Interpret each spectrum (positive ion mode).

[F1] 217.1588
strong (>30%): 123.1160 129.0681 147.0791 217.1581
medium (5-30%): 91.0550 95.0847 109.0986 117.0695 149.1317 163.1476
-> Ion formula C15H21O+; adduct and structure open. RT = 7.1 min.
Peak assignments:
91.0550 = C7H7+ (C8H14O lost)
95.0847 = C7H11+ (C8H10O lost)
117.0695 = C9H9+ (C6H12O lost)
123.1160 = C9H15+ (C6H6O lost)
147.0791 = C10H11O+ (C5H10 lost)
149.1317 = C11H17+ (C4H4O lost)
163.1476 = C12H19+ (C3H2O lost)
217.1581 = precursor
Possible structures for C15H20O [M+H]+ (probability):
alpha-hexylcinnamaldehyde, CCCCCCC(C=O)=Cc1ccccc1 (31%)
not listed (69%)

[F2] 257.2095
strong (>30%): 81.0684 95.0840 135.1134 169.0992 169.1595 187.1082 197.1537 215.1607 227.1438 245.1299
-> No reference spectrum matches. No confident formula. Mass differences fit C3H6 to 215.1607. RT = 6.7 min

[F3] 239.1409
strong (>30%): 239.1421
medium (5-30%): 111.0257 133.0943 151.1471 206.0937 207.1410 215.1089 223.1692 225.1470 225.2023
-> Ion formula probably C15H20NaO+. Another ion of the same compound would help confirm this. Much of the strong signal is not assigned to this ion. RT = 7.0 min

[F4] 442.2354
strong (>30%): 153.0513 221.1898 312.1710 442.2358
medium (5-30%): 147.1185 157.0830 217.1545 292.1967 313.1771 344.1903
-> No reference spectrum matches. No confident formula. RT = 7.0 min

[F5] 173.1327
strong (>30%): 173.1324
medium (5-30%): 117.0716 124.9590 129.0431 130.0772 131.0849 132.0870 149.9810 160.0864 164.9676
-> Ion formula probably C13H17+. A better scan would help confirm this. RT = 7.1 min

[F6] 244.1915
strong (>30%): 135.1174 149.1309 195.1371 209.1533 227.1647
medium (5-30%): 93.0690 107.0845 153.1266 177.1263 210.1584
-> Likely Methyl dihydrojasmonate, CCCCCC1C(=O)CCC1CC(=O)OC (C13H22O3, [M+NH4]+). RT = 6.6 min.
Peak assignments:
93.0690 = C7H9+ (C6H17NO3 lost)
107.0845 = C8H11+ (C5H15NO3 lost)
135.1174 = C10H15+ (C3H11NO3 lost)
149.1309 = C11H17+ (C2H9NO3 lost)
153.1266 = C10H17O+ (C3H9NO2 lost)
177.1263 = C12H17O+ (CH9NO2 lost)
195.1371 = C12H19O2+ (CH7NO lost)
209.1533 = C13H21O2+ (H2O + NH3 lost)
227.1647 = C13H23O3+ (NH3 lost)
Possible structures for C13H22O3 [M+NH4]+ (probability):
Methyl dihydrojasmonate, CCCCCC1C(=O)CCC1CC(=O)OC (78%)
not listed (22%)

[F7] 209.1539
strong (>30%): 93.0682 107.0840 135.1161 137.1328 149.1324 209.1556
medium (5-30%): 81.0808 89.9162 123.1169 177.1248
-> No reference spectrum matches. Candidate ion formulas, none certain: C13H21O2+, score 0.44. Mass differences fit C2H4O2 to 149.1324. Low-mass fragments fit 149.1324 C11H17+, 137.1328 C10H17+, 123.1169 C9H15+. RT = 6.7 min

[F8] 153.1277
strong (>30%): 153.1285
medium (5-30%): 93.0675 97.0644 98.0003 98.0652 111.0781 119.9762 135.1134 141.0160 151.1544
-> Ion formula C10H17O+; adduct and structure open. May be an in-source fragment. RT = 6.7 min

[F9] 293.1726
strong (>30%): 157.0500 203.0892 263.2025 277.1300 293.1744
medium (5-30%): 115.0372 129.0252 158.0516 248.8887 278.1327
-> Ion formula probably C15H26NaO4+. Another ion of the same compound would help confirm this. Much of the strong signal is not assigned to this ion. RT = 6.9 min

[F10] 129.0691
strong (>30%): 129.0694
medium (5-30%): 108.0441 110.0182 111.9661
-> Ion formula C10H9+; adduct and structure open. A better scan would help confirm this. RT = 6.9 min

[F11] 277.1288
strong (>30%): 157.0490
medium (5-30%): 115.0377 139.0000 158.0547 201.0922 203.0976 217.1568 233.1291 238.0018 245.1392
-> [M+H]+ of C12H20O7; best candidate, uncertain: Triethyl citrate, CCOC(=O)CC(O)(CC(=O)OCC)C(=O)OCC. Much of the strong signal is not assigned to this ion. RT = 7.0 min

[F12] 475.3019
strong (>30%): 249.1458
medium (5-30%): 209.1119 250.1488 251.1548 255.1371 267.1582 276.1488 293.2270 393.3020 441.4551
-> [2M+Na]+ of C13H22O3; a weak lead is Methyl dihydrojasmonate, CCCCCC1C(=O)CCC1CC(=O)OC or something close to it. Another ion of the same compound would help confirm this. RT = 7.1 min.
Peak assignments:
249.1458 = C13H22NaO3+
393.3020 = C24H41O4+ (C2H3NaO2 lost)

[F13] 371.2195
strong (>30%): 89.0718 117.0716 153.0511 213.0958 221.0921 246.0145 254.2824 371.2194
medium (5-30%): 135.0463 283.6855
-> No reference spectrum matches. No confident formula. Low-mass fragments fit 89.0718 C3H9N2O+. RT = 7.1 min

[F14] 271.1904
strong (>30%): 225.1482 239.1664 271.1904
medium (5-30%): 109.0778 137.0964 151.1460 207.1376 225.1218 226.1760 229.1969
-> Ion formula probably C15H27O4+. RT = 6.9 min

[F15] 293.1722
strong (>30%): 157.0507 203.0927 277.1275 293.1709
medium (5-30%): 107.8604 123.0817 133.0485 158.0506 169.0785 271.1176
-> Ion formula probably C15H26NaO4+. Another ion of the same compound would help confirm this. RT = 6.7 min

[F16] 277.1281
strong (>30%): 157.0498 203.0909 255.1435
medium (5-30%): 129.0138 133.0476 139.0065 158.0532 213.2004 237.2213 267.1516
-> [M+H]+ of C12H20O7; best candidate, uncertain: Triethyl citrate, CCOC(=O)CC(O)(CC(=O)OCC)C(=O)OCC. Much of the strong signal is not assigned to this ion. RT = 6.6 min

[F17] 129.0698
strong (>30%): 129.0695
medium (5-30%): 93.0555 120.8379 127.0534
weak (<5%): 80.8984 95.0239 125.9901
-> Ion formula C10H9+; adduct and structure open. A better scan would help confirm this. RT = 7.0 min

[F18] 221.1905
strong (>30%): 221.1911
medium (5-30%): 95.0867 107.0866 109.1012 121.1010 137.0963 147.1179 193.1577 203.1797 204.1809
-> Ion formula C15H25O+; adduct and structure open. RT = 6.7 min

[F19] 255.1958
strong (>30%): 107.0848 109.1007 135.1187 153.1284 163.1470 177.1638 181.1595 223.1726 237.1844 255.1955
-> Ion formula C15H27O3+; adduct and structure open. RT = 7.0 min

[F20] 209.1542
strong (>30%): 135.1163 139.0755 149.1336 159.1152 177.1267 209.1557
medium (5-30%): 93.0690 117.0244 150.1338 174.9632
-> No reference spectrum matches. Candidate ion formulas, none certain: C13H21O2+, score 0.59. Assuming C13H21O2+: fragments: 177.1267 C12H17O+, 149.1336 C11H17+, 139.0755 C8H11O2+, 135.1163 C10H15+, 93.0690 C7H9+. Mass differences fit CH4O to 177.1267, C2H4O2 to 149.1336. RT = 6.7 min

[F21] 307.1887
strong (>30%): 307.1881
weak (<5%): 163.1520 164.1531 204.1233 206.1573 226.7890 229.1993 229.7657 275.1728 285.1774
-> Ion formula probably C16H28NaO4+. Another ion of the same compound would help confirm this. RT = 6.8 min

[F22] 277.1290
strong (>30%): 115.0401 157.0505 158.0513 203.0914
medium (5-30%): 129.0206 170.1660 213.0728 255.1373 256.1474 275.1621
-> [M+H]+ of C12H20O7; best candidate, uncertain: Triethyl citrate, CCOC(=O)CC(O)(CC(=O)OCC)C(=O)OCC. Much of the strong signal is not assigned to this ion. RT = 6.7 min

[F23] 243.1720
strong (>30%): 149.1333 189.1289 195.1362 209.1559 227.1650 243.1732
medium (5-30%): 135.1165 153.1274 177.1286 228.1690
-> Ion formula C15H24NaO+; adduct and structure open. Another ion of the same compound would help confirm this. Much of the strong signal is not assigned to this ion. RT = 7.0 min

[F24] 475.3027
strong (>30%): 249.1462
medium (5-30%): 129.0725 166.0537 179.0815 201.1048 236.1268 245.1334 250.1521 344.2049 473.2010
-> Ion formula C26H44NaO6+; adduct and structure open. Another ion of the same compound would help confirm this. Much of the strong signal is not assigned to this ion. RT = 7.0 min

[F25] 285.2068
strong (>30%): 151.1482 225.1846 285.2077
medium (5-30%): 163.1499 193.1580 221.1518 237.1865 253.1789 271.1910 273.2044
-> Ion formula probably C16H29O4+. RT = 6.8 min.
Peak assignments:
151.1482 = C11H19+ (C5H10O4 lost)
193.1580 = C13H21O+ (C3H8O3 lost)
221.1518 = C14H21O2+ (C2H8O2 lost)
225.1846 = C14H25O2+ (C2H4O2 lost)
237.1865 = C15H25O2+ (CH4O2 lost)
253.1789 = C15H25O3+ (CH4O lost)
271.1910 = C15H27O4+ (CH2 lost)
285.2077 = precursor
Possible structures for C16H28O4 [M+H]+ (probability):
methyl 11-acetyloxy-10-methyldodec-7-enoate, COC(=O)CCCCCC=CCC(C)C(C)OC(C)=O (9%)
methyl (E)-12-acetyloxytridec-9-enoate, COC(=O)CCCCCCCC=CCC(C)OC(C)=O (5%)
7-methyl-1,4-dioxacycloheptadecane-5,17-dione, CC1CCCCCCCCCC(=O)OCCOC(=O)C1 (5%)
not listed (81%)

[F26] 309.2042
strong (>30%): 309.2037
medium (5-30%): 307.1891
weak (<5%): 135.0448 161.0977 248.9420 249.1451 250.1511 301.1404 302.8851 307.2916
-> Ion formula probably C18H29O4+. This spectrum alone may not be enough to confirm it. RT = 6.7 min

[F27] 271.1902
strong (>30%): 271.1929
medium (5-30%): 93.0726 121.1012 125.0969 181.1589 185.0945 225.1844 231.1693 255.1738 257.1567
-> Ion formula probably C15H27O4+. RT = 6.7 min

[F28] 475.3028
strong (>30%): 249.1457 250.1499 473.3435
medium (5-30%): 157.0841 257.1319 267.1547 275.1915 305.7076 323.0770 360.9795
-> [2M+Na]+ of C13H22O3; a weak lead is Methyl dihydrojasmonate, CCCCCC1C(=O)CCC1CC(=O)OC or something close to it. Another ion of the same compound would help confirm this. RT = 6.9 min.
Peak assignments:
157.0841 = C6H14NaO3+
249.1457 = C13H22NaO3+
267.1547 = C13H24NaO4+

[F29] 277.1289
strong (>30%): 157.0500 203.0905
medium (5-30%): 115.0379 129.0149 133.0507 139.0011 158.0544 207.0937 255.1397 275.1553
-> [M+H]+ of C12H20O7; best candidate, uncertain: Triethyl citrate, CCOC(=O)CC(O)(CC(=O)OCC)C(=O)OCC. Much of the strong signal is not assigned to this ion. RT = 6.7 min

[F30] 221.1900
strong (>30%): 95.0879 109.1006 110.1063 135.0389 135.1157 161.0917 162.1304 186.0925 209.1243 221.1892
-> Ion formula C15H25O+; adduct and structure open. Much of the strong signal is not assigned to this ion. RT = 6.7 min

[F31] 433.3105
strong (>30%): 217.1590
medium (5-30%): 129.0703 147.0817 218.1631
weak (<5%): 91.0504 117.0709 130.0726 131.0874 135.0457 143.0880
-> Likely alpha-hexylcinnamaldehyde, CCCCCCC(C=O)=Cc1ccccc1 (C15H20O, [2M+H]+). Class: Cinnamaldehydes. Another ion of the same compound would help confirm this. RT = 6.9 min.
Peak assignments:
117.0709 = C9H9+
129.0703 = C10H9+
147.0817 = C10H11O+
217.1590 = C15H21O+

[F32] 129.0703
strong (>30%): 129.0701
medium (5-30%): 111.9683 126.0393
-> Ion formula C10H9+; adduct and structure open. A better scan would help confirm this. RT = 7.0 min

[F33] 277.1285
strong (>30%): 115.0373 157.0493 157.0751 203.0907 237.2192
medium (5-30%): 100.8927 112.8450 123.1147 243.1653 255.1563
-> [M+H]+ of C12H20O7; best candidate, uncertain: Triethyl citrate, CCOC(=O)CC(O)(CC(=O)OCC)C(=O)OCC. Much of the strong signal is not assigned to this ion. RT = 6.6 min

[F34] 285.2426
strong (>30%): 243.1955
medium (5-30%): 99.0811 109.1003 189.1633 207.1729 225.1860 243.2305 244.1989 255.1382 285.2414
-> C17H33O3+; most likely C17H32O3 as [M+H]+. No structure assigned. RT = 7.1 min.
Peak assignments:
99.0811 = C6H11O+ (C11H22O2 lost)
109.1003 = C8H13+ (C9H20O3 lost)
189.1633 = C14H21+ (C3H12O3 lost)
207.1729 = C14H23O+ (C3H10O2 lost)
225.1860 = C14H25O2+ (C3H8O lost)
243.1955 = C14H27O3+ (C3H6 lost)
243.2305 = C15H31O2+ (C2H2O lost)
285.2414 = precursor

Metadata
Species named by the depositors: Homo sapiens
Acquired on: maXis
Preparation in this study: Products extracted in 50:50 ethanol/water, dried, resuspended with internal standards (fluconazole, amitriptyline); UPLC C18 column, maXis Q-TOF, positive ESI, data-dependent MS/MS, m/z 80-2000.
Material: personal beauty product
Method: UPLC-Q-TOF maXis positive mode
Project: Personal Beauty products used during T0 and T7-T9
